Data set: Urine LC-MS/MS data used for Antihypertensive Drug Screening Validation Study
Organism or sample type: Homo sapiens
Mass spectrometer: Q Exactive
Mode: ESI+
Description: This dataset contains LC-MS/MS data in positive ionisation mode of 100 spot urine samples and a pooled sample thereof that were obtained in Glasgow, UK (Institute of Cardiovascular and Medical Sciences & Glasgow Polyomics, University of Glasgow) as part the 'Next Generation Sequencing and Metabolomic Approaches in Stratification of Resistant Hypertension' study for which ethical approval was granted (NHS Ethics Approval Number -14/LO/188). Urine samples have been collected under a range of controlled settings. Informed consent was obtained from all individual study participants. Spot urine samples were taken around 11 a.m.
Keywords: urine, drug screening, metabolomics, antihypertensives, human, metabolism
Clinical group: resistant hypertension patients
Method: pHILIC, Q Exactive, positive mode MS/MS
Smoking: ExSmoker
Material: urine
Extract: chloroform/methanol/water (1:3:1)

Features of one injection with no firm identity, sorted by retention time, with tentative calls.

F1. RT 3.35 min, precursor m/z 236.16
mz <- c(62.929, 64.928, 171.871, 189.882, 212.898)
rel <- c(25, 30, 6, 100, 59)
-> Likely inorganic or metal-containing ion.

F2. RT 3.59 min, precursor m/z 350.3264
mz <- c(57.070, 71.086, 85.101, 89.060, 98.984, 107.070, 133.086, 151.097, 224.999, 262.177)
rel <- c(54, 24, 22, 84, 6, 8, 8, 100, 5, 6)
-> Small ions: 151.097 C7H11N4+, 133.086 C6H13O3+, 107.070 C4H11O3+, 89.060 C4H9O2+, 85.101 C6H13+, 71.086 C5H11+, 57.070 C4H9+. Possible markers: 89.060 (polyethylene glycol unit). Formula: undetermined. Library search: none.

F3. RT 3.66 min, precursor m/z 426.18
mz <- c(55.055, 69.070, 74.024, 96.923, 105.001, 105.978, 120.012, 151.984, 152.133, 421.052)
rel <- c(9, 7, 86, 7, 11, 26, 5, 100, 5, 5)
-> Small ions: 74.024 C2H4NO2+, 69.070 C5H9+, 55.055 C4H7+. Formula: undetermined. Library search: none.

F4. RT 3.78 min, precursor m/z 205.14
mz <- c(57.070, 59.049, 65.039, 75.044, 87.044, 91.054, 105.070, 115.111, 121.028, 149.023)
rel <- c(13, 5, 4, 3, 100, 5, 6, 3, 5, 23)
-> Formula: undetermined. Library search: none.

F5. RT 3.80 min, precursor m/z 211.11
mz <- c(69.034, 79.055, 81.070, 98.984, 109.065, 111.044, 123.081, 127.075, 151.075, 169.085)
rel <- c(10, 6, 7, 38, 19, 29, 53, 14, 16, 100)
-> Small ions: 123.081 C8H11O+, 109.065 C7H9O+, 81.070 C6H9+, 79.055 C6H7+, 69.034 C4H5O+. Formula: undetermined. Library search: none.

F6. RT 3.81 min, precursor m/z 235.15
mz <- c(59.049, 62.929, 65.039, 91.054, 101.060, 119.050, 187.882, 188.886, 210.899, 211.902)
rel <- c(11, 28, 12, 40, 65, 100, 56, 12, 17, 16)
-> Small ions: 91.054 C7H7+, 65.039 C5H5+. Possible markers: 91.054 (benzyl or tropylium). Formula: undetermined. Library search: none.

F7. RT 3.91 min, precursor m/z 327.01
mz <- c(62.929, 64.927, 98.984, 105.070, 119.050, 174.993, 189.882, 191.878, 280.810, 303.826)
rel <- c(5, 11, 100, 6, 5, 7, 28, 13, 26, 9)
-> Small ions: 105.070 C8H9+. Formula: undetermined. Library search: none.

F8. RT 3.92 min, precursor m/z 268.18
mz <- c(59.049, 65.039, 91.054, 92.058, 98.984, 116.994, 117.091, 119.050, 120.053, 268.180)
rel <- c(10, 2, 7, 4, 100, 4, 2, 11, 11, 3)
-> Small ions: 91.054 C7H7+, 59.049 C3H7O+. Formula: undetermined. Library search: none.

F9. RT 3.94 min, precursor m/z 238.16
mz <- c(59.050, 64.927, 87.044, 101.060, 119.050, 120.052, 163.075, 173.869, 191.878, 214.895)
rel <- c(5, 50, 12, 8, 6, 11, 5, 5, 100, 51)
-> Small ions: 59.050 C3H7O+. Formula: undetermined. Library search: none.

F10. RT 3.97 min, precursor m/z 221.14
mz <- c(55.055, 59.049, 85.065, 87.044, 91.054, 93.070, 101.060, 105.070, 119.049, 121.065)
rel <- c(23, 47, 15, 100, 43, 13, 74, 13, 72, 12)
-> Small ions: 101.060 C5H9O2+, 87.044 C4H7O2+, 85.065 C5H9O+, 59.049 C3H7O+, 55.055 C4H7+. Formula: undetermined. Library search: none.

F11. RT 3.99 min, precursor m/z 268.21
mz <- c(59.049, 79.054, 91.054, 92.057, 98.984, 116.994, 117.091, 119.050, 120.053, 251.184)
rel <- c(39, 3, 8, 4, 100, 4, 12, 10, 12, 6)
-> Small ions: 59.049 C3H7O+. Formula: undetermined. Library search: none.

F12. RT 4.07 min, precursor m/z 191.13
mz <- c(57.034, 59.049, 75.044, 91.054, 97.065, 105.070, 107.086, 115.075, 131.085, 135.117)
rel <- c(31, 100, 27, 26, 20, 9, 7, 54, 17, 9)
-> Small ions: 135.117 C10H15+, 59.049 C3H7O+, 57.034 C3H5O+. Formula: undetermined. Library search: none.

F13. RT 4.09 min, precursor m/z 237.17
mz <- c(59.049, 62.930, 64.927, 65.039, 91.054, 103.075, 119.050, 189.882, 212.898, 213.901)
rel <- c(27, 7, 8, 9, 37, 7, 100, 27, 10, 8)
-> Small ions: 103.075 C5H11O2+, 59.049 C3H7O+. Formula: undetermined. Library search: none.

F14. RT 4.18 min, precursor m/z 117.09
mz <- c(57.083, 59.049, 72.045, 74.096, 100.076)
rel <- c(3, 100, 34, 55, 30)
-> Possibly a dimer of the ion at 59.049. Small ions: 72.045 C3H6NO+, 59.049 C3H7O+. Formula: undetermined. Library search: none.

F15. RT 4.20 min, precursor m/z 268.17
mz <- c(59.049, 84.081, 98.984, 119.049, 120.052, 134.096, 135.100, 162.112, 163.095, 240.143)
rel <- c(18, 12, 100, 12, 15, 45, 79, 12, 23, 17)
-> Small ions: 162.112 C7H16NO3+, 134.096 C9H12N+, 84.081 C5H10N+, 59.049 C3H7O+. Formula: undetermined. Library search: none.
